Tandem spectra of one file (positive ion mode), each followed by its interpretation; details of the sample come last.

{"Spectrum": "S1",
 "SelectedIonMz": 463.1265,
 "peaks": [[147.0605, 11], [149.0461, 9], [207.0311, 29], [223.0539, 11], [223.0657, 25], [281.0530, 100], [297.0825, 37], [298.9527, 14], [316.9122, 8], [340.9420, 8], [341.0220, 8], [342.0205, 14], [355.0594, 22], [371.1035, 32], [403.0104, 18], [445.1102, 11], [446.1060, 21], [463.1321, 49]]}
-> Reads as siloxane background ion. This scan alone may not settle the call. (p = 0.74). tR 2.1 min.

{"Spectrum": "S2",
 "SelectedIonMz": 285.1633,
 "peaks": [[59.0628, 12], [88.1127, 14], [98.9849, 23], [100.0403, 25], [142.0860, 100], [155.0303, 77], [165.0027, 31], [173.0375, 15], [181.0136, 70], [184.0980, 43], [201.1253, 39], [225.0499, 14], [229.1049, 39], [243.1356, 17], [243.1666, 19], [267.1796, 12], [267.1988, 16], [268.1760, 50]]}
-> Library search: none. Formula: undetermined. By mass alone: 88.1127 C5H14N+. tR 1.1 min.

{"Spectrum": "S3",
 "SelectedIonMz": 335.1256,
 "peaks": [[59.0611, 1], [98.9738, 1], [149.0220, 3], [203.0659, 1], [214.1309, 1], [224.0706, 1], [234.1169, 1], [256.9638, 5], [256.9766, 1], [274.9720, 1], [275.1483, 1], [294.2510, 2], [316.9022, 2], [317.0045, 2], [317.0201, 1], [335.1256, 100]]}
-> Composition C19H20NaO4+; not identified further. Another ion of the same compound would help confirm this. tR 0.9 min.

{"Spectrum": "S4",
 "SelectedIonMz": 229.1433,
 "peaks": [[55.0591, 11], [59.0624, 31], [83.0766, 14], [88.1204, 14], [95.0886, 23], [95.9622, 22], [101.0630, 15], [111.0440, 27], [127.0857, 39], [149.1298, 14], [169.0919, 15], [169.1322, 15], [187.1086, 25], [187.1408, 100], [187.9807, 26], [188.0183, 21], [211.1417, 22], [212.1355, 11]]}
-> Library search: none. Formula: undetermined. tR 2.5 min.

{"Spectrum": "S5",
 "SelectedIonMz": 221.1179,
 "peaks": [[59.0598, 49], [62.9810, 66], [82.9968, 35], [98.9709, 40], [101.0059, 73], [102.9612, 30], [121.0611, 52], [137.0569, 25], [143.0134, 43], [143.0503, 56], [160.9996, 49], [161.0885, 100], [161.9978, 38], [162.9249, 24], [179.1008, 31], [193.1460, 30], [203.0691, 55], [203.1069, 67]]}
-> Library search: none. Formula: undetermined. Losses from the precursor: H2O to 203.1069. tR 0.2 min.

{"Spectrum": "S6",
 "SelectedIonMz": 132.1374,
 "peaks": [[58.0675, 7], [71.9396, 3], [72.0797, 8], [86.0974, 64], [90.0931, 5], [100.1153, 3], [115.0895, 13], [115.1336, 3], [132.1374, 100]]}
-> Ion formula probably C7H18NO+. This spectrum alone may not be enough to confirm it. tR 2.4 min.

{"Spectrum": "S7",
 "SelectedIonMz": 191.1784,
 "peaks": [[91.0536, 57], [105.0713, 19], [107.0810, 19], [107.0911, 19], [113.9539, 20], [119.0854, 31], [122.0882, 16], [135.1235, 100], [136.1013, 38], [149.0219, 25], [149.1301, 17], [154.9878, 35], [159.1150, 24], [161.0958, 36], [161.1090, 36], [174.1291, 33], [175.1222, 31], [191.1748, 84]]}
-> Composition C14H23+; not identified further. This scan alone may not settle the call. tR 0.9 min.

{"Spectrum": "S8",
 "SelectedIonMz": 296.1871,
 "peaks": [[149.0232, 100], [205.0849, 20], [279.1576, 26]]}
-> Ion formula probably C16H26NO4+. This scan alone may not settle the call. (p = 0.56). tR 2.5 min.
Chance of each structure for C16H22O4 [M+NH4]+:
Dibutyl phthalate, CCCCOC(=O)c1ccccc1C(=O)OCCCC, p=48%
not listed, p=52%

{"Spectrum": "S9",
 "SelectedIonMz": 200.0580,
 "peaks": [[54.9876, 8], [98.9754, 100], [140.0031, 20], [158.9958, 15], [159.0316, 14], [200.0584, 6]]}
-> Probably not a sample metabolite as such: calcium adduct ion, CaC7H14NO3+. (p = 0.58). tR 2.2 min.

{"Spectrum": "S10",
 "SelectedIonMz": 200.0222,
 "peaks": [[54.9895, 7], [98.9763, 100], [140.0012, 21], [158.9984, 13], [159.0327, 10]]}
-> Probably not a sample metabolite as such: calcium adduct ion, CaC6H10NO4+. (p = 0.80). tR 0.9 min.

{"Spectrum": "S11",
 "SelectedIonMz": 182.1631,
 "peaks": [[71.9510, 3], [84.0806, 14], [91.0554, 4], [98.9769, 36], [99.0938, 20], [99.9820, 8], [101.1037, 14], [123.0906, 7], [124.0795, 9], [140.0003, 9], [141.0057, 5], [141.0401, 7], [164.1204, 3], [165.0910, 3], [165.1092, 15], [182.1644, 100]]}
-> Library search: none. Formula: undetermined. Losses from the precursor: C3H9N to 123.0906. By mass alone: 84.0806 C5H10N+. Commonly read as 84.0806 (lysine or pipecolate immonium), though other structures fit. tR 1.5 min.

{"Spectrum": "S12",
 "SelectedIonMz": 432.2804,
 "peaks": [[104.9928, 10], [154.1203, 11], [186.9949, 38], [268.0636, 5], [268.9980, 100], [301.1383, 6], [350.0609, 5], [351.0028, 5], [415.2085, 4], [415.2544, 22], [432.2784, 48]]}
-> Ion formula probably C18H42NO10+. This spectrum alone may not be enough to confirm it. Some main peaks are unassigned, so the spectrum may be mixed. tR 0.4 min.

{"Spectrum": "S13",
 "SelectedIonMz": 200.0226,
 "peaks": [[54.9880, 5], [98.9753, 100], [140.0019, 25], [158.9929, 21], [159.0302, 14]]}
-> Probably not a sample metabolite as such: calcium adduct ion, CaC6H10NO4+. (p = 0.80). tR 2.6 min.

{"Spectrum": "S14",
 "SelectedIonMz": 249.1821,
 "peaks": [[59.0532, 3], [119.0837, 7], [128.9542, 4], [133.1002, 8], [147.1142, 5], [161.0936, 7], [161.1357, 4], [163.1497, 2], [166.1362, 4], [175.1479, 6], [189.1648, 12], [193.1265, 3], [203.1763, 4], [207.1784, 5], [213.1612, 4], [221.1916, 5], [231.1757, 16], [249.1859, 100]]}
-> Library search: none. Formula: undetermined. Losses from the precursor: 2 H2O to 213.1612, CH2O2 to 203.1763. By mass alone: 133.1002 C10H13+. tR 0.7 min.

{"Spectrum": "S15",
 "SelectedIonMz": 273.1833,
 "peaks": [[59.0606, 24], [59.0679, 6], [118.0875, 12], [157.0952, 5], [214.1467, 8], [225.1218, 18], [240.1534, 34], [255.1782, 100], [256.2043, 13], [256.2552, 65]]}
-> Ion formula probably C18H25O2+. This scan alone may not settle the call. tR 1.3 min.

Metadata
Run type: standard
Material: lipid standards
Method: positive mode QTOF
Title: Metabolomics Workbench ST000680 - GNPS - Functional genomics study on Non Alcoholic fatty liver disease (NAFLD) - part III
Keywords: Metabolomics Workbench, ST000680, MS analysis
